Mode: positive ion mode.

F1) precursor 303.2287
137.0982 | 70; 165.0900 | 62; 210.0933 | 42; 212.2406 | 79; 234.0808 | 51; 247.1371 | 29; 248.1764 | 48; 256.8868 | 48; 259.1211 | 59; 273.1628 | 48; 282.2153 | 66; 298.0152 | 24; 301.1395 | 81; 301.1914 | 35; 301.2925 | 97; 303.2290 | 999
Ion formula probably C18H32NaO2+. Another ion of the same compound would help confirm this. It comes off at 7.3 min.

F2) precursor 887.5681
109.1015 | 37; 119.0807 | 32; 137.1324 | 46 (C10H17+); 171.1153 | 43 (C13H15+); 184.0743 | 71; 185.1368 | 43; 203.1796 | 40; 267.2675 | 75 (C18H35O+); 283.0191 | 121 (C8H12O9P+); 311.2272 | 35; 317.0640 | 35; 341.3027 | 143 (C21H41O3+); 342.3082 | 74; 361.2403 | 41; 623.5019 | 65; 624.4962 | 77; 625.5037 | 76 (C37H69O7+); 626.5275 | 34; 627.5372 | 999; 628.4451 | 34; 628.5369 | 459 (C41H72O4+•); 629.5469 | 201 (C41H73O4+); 630.5560 | 181 (C41H74O4+•); 632.7938 | 34; 706.3858 | 39; 884.5347 | 33; 885.5258 | 87; 885.5712 | 62
Composition C47H84O13P+; not identified further. Likely class: Glycerophospholipids. It comes off at 7.3 min.

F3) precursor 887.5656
79.0603 | 34; 107.0878 | 37; 119.0797 | 37; 131.0850 | 61 (C10H11+); 145.1040 | 59; 161.1319 | 33; 171.1132 | 35; 184.0700 | 60; 203.1782 | 104 (C15H23+); 243.2110 | 33; 262.0591 | 34; 267.2692 | 33; 269.2286 | 49; 274.0874 | 35; 283.0182 | 241; 341.3022 | 174 (C21H41O3+); 353.1485 | 42 (C18H26O5P+); 623.4988 | 103; 624.5079 | 75; 625.5075 | 130; 626.5162 | 69; 627.5356 | 999 (C41H71O4+); 628.5380 | 372; 629.5450 | 234 (C41H73O4+); 630.5397 | 87; 883.5274 | 38; 885.5466 | 53; 887.5717 | 61
Probably PI 38:4, C47H83O13P, as [M+H]+. A better scan would help confirm this. It comes off at 7.4 min.

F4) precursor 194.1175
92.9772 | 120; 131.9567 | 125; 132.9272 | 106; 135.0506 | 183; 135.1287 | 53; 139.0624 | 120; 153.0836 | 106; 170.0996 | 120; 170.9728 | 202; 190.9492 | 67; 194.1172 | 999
Ion formula probably C11H16NO2+. A better scan would help confirm this. It comes off at 7.4 min.

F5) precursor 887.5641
86.0665 | 28; 86.0965 | 46; 91.0527 | 40; 93.0704 | 24; 123.1165 | 25; 135.1184 | 28; 143.0880 | 25; 203.1227 | 25; 245.2262 | 34; 265.2264 | 26; 269.2313 | 35; 283.0204 | 77 (C8H12O9P+); 336.2360 | 25; 339.2160 | 39; 341.3073 | 136; 577.5164 | 31; 623.5135 | 46; 624.5020 | 67; 625.5253 | 84; 627.5342 | 999 (C41H71O4+); 628.4387 | 27; 628.5400 | 412; 629.5411 | 206; 630.5612 | 51; 631.5637 | 25; 677.1699 | 28; 883.5365 | 40; 885.5433 | 86
Probably PI 38:4, C47H83O13P, as [M+H]+. It comes off at 7.4 min.

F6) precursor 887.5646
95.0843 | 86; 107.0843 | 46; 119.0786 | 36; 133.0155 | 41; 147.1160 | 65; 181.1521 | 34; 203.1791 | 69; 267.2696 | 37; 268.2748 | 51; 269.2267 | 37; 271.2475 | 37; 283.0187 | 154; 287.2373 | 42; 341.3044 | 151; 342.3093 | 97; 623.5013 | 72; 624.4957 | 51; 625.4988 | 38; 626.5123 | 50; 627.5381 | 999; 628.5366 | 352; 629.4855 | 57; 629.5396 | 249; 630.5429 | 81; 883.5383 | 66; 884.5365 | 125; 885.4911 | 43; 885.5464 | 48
Composition C47H84O13P+; not identified further. It comes off at 7.4 min.

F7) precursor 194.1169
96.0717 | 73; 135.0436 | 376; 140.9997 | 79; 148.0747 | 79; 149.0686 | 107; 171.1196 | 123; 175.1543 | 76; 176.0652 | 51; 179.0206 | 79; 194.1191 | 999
Mass differences fit C2H6O to 148.0747, C3H9N to 135.0436. No formula scored well. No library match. It comes off at 7.5 min.

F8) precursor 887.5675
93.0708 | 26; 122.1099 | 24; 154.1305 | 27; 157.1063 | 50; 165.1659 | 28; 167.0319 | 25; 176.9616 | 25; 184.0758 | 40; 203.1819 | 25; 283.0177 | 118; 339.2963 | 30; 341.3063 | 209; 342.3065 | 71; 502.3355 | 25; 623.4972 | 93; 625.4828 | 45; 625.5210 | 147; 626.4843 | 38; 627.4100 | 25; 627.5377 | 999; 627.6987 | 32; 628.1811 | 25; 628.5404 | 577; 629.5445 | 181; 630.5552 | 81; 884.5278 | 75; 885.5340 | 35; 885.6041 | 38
Ion formula probably C47H84O13P+. A better scan would help confirm this. It comes off at 7.5 min.

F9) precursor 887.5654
95.0860 | 49 (C7H11+); 121.1028 | 32; 150.1075 | 36; 161.1275 | 38; 171.1169 | 44 (C13H15+); 184.0751 | 55; 185.1329 | 48 (C14H17+); 187.1490 | 61; 199.1075 | 32; 203.1788 | 146 (C15H23+); 267.2601 | 44; 283.0187 | 163 (C8H12O9P+); 341.3045 | 314 (C21H41O3+); 342.3063 | 48; 536.5022 | 33; 573.7792 | 32; 605.5468 | 33; 623.5024 | 112; 624.5079 | 104; 625.5188 | 85 (C41H69O4+); 627.5331 | 999 (C41H71O4+); 628.5383 | 563 (C41H72O4+•); 629.5565 | 221; 630.5491 | 136; 675.8828 | 32; 884.5322 | 62; 885.5706 | 90; 887.5786 | 41
Probably PI 38:4, C47H83O13P, as [M+H]+. It comes off at 7.5 min.

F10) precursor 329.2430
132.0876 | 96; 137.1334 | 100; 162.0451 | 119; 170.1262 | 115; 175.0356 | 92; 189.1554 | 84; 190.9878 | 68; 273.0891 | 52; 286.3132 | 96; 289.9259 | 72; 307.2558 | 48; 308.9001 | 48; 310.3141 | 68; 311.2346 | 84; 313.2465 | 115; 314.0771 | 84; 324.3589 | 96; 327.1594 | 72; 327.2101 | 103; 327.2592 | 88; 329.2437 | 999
Composition C20H34NaO2+; not identified further. Another ion of the same compound would help confirm this. It comes off at 7.5 min.

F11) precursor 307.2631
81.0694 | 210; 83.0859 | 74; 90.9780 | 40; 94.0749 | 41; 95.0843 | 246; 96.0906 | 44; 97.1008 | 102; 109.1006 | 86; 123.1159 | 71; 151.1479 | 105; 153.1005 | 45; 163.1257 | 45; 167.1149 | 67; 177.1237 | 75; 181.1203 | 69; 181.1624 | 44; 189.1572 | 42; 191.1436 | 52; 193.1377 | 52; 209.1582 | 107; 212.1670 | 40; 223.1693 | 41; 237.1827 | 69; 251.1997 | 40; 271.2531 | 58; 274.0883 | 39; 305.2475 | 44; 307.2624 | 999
Composition C20H35O2+; not identified further. It comes off at 7.5 min.

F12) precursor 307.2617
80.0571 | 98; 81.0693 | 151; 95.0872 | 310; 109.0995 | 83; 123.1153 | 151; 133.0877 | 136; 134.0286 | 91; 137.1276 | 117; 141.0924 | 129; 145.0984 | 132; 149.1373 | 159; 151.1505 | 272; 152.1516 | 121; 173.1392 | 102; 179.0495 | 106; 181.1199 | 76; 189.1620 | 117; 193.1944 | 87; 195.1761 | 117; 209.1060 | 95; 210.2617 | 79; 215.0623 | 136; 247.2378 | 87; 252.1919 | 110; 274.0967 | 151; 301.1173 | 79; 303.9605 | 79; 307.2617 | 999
Composition C20H35O2+; not identified further. A better scan would help confirm this. Some main peaks are unassigned, so the spectrum may be mixed. It comes off at 7.6 min.

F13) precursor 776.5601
95.0888 | 111; 111.0779 | 47; 119.0849 | 43 (C9H11+); 125.0064 | 45; 131.0831 | 80; 143.0901 | 62; 149.1352 | 43; 184.0737 | 999 (C5H15NO4P+); 185.0754 | 61; 354.0819 | 53; 385.2751 | 432 (C28H35N+•); 386.2688 | 64 (C24H36NO3+); 387.2675 | 88 (C28H35O+); 393.2967 | 45 (C24H41O4+); 446.1982 | 52; 508.2807 | 132 (C27H43NO6P+); 591.5547 | 76; 593.5634 | 50 (C42H73O+); 601.5216 | 43; 603.5283 | 64; 628.0249 | 42; 635.5344 | 56; 635.5687 | 45; 636.5361 | 109; 637.5499 | 75 (C43H73O3+); 693.9903 | 52; 736.0290 | 42; 776.5622 | 490 (C45H79NO7P+ precursor)
Ion formula probably C45H79NO7P+. Likely class: Glycerophospholipids. It comes off at 7.6 min.

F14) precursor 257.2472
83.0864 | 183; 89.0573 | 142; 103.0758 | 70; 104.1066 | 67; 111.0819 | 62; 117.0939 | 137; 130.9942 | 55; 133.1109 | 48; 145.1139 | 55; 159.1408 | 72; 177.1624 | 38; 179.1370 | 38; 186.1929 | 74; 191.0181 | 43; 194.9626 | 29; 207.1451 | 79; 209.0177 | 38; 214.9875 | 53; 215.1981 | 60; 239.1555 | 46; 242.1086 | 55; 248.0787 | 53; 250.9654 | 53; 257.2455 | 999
Composition C16H33O2+; not identified further. A better scan would help confirm this. It comes off at 7.7 min.

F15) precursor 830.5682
86.0956 | 217 (C5H12N+); 124.9998 | 86 (C2H6O4P+); 146.9813 | 542; 184.0724 | 896 (C5H15NO4P+); 265.0119 | 86; 283.0067 | 70; 341.3162 | 90; 375.1843 | 81; 426.6869 | 81; 561.3856 | 94; 638.8475 | 86; 645.4811 | 130; 646.4880 | 108; 647.5016 | 468; 648.5139 | 156; 649.5190 | 461; 650.4854 | 68; 650.5328 | 75; 651.5385 | 191; 769.4869 | 171; 770.4922 | 156; 771.4966 | 215 (C45H72O8P+ (loss of C3H9N)); 772.5106 | 184; 773.5075 | 233 (C45H74O8P+ (loss of C3H7N)); 774.5172 | 180; 786.6062 | 70; 828.5437 | 301; 830.5685 | 999 (C48H81NO8P+ precursor)
Tentatively the lipid PC 40:8 (C48H80NO8P, [M+H]+). It comes off at 7.8 min.

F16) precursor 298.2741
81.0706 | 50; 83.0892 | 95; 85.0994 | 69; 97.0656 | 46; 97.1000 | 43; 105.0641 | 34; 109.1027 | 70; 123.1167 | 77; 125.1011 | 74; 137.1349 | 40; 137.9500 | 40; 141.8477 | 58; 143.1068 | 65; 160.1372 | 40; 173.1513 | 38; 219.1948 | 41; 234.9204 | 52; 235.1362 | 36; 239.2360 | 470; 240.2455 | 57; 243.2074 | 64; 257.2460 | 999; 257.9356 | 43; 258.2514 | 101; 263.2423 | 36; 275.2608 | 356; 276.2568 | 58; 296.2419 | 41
Low-mass fragments fit 143.1068 C8H15O2+, 123.1167 C9H15+. No formula scored well. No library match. It comes off at 7.8 min.

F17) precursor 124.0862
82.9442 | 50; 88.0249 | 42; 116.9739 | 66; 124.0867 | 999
Composition C6H10N3+; not identified further. A better scan would help confirm this. It comes off at 7.8 min.

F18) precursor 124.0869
83.0592 | 48 (C4H7N2+ (loss of C2H3N)); 116.9739 | 32; 124.0871 | 999 (C6H10N3+ precursor)
Ion formula probably C6H10N3+. It comes off at 7.8 min.

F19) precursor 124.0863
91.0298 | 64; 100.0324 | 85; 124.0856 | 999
Composition C6H10N3+; not identified further. A better scan would help confirm this. It comes off at 7.8 min.

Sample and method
Sample origin: Mus musculus
Instrument: Bruker impact HD (Q-TOF)
Preparation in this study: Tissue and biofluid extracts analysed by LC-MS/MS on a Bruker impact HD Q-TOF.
Sample metadata: time: embryonic day 17.5
Study: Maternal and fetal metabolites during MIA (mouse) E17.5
